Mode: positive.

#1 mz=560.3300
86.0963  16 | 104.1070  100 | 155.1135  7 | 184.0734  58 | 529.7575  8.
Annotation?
C28H51NO8P+; most likely C28H50NO8P as [M+H]+. No structure assigned. Likely class: Glycerophospholipids. Confidence 0.97. RT = 5.1 min.
Annotated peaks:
86.0963 C5H12N+
104.1070 C5H14NO+
184.0734 C5H15NO4P+

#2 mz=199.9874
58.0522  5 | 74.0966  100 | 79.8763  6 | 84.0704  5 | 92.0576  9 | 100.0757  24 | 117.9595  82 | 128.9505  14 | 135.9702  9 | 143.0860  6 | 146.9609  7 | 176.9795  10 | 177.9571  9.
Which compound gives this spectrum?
Reads as inorganic or metal-containing ion. Confidence 0.80. RT = 5.3 min

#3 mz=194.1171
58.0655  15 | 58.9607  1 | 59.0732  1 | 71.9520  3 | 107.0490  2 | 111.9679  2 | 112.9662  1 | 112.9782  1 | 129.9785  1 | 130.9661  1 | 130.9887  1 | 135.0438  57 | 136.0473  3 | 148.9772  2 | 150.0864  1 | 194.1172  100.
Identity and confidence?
[M]+ of C11H16NO2; best candidate, uncertain: (4-carboxyphenyl)methyl-trimethylazanium, C[N+](C)(C)Cc1ccc(C(=O)O)cc1. Confidence 0.57. RT = 5.2 min.
Candidates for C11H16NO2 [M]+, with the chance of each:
(4-carboxyphenyl)methyl-trimethylazanium, C[N+](C)(C)Cc1ccc(C(=O)O)cc1 (0.57)
(3-carboxyphenyl)methyl-trimethylazanium, C[N+](C)(C)Cc1cccc(C(=O)O)c1 (0.06)
none of these (0.37)
Annotated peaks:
58.0655 C3H8N+
107.0490 C7H7O+
135.0438 C8H7O2+
194.1172 C11H16NO2+ precursor

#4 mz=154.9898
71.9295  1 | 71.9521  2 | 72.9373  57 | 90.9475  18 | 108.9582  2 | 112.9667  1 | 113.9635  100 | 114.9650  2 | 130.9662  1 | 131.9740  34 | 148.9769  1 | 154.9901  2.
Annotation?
Reads as inorganic or metal-containing ion. Confidence 0.80. RT = 5.4 min

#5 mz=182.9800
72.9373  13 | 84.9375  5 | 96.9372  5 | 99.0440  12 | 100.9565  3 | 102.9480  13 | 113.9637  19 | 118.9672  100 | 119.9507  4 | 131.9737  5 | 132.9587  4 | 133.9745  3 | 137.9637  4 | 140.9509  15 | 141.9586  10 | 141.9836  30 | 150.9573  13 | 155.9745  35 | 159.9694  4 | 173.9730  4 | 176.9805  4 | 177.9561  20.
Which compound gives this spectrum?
Reads as inorganic or metal-containing ion. Confidence 0.80. RT = 5.1 min

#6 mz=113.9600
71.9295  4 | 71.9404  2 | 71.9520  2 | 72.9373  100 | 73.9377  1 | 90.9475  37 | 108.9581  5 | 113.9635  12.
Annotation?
Reads as inorganic or metal-containing ion. Confidence 0.80. RT = 5.1 min

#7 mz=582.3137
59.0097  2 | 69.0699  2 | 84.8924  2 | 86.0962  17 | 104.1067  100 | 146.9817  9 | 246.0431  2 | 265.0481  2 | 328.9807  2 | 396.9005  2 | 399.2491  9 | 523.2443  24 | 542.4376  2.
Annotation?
A weak lead: PC 20:3, C28H50NO8P, [M+Na]+. Confidence 0.59. RT = 4.9 min.
Annotated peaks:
86.0962 C5H12N+
104.1067 C5H14NO+
146.9817 C2H5NaO4P+
523.2443 C25H41NaO8P+

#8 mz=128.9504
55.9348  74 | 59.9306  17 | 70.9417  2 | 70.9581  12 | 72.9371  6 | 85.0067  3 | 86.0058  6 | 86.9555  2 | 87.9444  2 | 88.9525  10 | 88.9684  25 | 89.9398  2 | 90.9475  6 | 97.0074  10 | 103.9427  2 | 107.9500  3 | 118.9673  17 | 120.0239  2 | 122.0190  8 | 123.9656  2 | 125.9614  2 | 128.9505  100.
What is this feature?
Reads as inorganic or metal-containing ion. Confidence 0.80. RT = 5.0 min

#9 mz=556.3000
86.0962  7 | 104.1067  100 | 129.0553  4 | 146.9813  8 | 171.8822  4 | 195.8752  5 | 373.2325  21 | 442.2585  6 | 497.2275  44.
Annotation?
C26H48NNaO8P+; most likely C26H48NO8P as [M+Na]+. No structure assigned. Likely class: Glycerophospholipids. Confidence 0.82. RT = 5.2 min.
Candidates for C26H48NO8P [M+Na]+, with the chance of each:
CCCCCc1oc(CCCCCCC(=O)OCC(O)COP(=O)([O-])OCC[N+](C)(C)C)c(C)c1C (in silico) (0.12)
CCCCCc1oc(CCCCCCC(=O)OC(CO)COP(=O)([O-])OCC[N+](C)(C)C)c(C)c1C (in silico) (0.05)
none of these (0.83)
Annotated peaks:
86.0962 C5H12N+
104.1067 C5H14NO+
129.0553 C6H9O3+
146.9813 C2H5NaO4P+
497.2275 C23H39NaO8P+

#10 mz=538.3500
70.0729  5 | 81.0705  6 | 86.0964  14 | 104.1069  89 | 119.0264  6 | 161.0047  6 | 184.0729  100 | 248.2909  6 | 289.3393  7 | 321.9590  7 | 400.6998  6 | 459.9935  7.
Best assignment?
Likely the lipid LPC 18:1;O (C26H52NO8P, [M+H]+). Confidence 0.88. RT = 5.3 min.
Annotated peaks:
81.0705 C6H9+
86.0964 C5H12N+
104.1069 C5H14NO+
184.0729 C5H15NO4P+

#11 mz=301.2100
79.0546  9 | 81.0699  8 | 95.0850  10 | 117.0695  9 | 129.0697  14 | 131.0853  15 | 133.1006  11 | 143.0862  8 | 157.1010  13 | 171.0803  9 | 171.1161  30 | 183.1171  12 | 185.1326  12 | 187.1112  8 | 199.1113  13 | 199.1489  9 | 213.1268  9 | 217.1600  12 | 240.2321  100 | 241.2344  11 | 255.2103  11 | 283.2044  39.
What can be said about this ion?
Low-mass fragments fit 95.0850 C7H11+, 81.0699 C6H9+, 79.0546 C6H7+. RT = 5.0 min

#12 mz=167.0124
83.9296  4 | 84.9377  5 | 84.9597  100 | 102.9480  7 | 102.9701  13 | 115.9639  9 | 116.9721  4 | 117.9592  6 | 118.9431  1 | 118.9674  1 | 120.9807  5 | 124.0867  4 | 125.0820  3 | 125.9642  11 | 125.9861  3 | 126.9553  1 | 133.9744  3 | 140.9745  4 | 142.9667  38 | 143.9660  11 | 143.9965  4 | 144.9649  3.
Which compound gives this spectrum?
Reads as inorganic or metal-containing ion. Confidence 0.80. RT = 5.3 min

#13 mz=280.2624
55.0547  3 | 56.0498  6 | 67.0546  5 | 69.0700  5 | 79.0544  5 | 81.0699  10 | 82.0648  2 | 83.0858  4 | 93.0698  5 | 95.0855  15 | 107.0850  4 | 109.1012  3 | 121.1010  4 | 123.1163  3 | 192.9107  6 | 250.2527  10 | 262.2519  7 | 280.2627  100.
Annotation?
A weak lead: SPB 18:2;O2, C18H35NO2, [M+H-H2O]+. Confidence 0.66. RT = 5.5 min.
Annotated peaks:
55.0547 C4H7+
56.0498 C3H6N+
67.0546 C5H7+
69.0700 C5H9+
79.0544 C6H7+
81.0699 C6H9+
82.0648 C5H8N+
83.0858 C6H11+
93.0698 C7H9+
95.0855 C7H11+
107.0850 C8H11+
109.1012 C8H13+
121.1010 C9H13+
123.1163 C9H15+
250.2527 C17H32N+
262.2519 C18H32N+
280.2627 C18H34NO+ precursor

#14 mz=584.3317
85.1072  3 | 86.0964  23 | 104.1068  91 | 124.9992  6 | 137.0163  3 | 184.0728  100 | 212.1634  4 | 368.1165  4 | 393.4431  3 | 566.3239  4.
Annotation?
A weak lead: LPC 22:6;O, C30H50NO8P, [M+H]+. Confidence 0.58. RT = 5.1 min.
Annotated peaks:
86.0964 C5H12N+
104.1068 C5H14NO+
124.9992 C2H6O4P+
184.0728 C5H15NO4P+
212.1634 C12H22NO2+
566.3239 C30H49NO7P+

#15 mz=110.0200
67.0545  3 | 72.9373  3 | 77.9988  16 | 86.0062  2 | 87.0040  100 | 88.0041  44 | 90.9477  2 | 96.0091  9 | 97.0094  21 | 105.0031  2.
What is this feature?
Reads as magnesium adduct ion (MgC2H4N3O+). Confidence 0.91. RT = 5.4 min

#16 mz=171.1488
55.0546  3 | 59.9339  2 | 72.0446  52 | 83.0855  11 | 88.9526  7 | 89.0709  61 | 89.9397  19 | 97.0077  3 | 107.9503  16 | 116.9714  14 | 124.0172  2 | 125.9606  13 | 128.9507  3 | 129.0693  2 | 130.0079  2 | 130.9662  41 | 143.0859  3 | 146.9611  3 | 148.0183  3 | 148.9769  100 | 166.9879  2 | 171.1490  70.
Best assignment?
Tentative composition C9H19N2O+. RT = 5.1 min

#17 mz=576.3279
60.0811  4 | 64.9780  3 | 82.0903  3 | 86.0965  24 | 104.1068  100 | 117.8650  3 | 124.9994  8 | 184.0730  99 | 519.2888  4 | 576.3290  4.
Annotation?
C28H51NO9P+; most likely C28H50NO9P as [M+H]+. No structure assigned. Likely class: Glycerophospholipids. Confidence 0.98. RT = 5.0 min.
Annotated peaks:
60.0811 C3H10N+
86.0965 C5H12N+
104.1068 C5H14NO+
124.9994 C2H6O4P+
184.0730 C5H15NO4P+
576.3290 C28H51NO9P+ precursor

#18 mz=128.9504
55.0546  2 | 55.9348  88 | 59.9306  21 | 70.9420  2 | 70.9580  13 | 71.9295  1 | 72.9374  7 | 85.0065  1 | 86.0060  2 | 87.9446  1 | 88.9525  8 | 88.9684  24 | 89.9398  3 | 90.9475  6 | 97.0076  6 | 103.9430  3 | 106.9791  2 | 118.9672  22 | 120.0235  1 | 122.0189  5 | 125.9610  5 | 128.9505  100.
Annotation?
Reads as inorganic or metal-containing ion. Confidence 0.80. RT = 5.5 min

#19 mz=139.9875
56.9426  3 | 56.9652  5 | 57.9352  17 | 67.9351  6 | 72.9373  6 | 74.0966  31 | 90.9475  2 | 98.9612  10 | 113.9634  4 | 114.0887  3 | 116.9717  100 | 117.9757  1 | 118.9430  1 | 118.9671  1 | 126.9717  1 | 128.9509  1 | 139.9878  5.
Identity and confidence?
Reads as inorganic or metal-containing ion. Confidence 0.80. RT = 5.5 min

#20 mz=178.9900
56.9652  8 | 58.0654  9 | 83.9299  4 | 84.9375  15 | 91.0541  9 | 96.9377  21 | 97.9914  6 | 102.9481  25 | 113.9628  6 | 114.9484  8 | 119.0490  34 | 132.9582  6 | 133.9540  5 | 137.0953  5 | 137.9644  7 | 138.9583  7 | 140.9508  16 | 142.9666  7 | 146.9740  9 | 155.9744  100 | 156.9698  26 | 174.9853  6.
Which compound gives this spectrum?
Reads as inorganic or metal-containing ion. Confidence 0.80. RT = 5.3 min

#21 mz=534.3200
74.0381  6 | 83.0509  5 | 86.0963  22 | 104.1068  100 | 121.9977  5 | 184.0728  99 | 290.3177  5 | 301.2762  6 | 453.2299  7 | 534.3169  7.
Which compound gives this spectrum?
Likely the lipid PC 18:2 (C26H48NO8P, [M+H]+). Confidence 0.87. RT = 5.1 min.
Annotated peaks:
86.0963 C5H12N+
104.1068 C5H14NO+
184.0728 C5H15NO4P+
534.3169 C26H49NO8P+ precursor

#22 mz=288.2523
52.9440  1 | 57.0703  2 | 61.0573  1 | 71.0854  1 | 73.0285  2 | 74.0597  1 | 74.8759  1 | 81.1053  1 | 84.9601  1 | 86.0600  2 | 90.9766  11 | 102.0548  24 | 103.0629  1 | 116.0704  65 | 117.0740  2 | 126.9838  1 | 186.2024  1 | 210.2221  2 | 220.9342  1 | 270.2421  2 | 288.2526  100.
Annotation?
Likely 2-(dodecylamino)-3-hydroxybutanoic acid, CCCCCCCCCCCCNC(C(=O)O)C(C)O or a close isomer (C16H33NO3, [M+H]+). Likely class: Carboxylic acids and derivatives. Confidence 0.80. RT = 5.2 min.
Candidates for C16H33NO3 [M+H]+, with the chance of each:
2-(dodecylamino)-3-hydroxybutanoic acid, CCCCCCCCCCCCNC(C(=O)O)C(C)O (0.35)
3-[2-hydroxydodecyl(methyl)amino]propanoic acid, CCCCCCCCCCC(O)CN(C)CCC(=O)O (0.06)
none of these (0.59)
Annotated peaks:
102.0548 C4H8NO2+
116.0704 C5H10NO2+
288.2526 C16H34NO3+ precursor

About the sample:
Organism or sample type: Mus musculus
Acquired on: Q Exactive
Preparation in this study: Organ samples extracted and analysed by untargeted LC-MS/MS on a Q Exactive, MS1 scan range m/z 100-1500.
Sex: female
Title: ABX 3D Mouse Plates 22-28
Tags: 3DMouse
Repository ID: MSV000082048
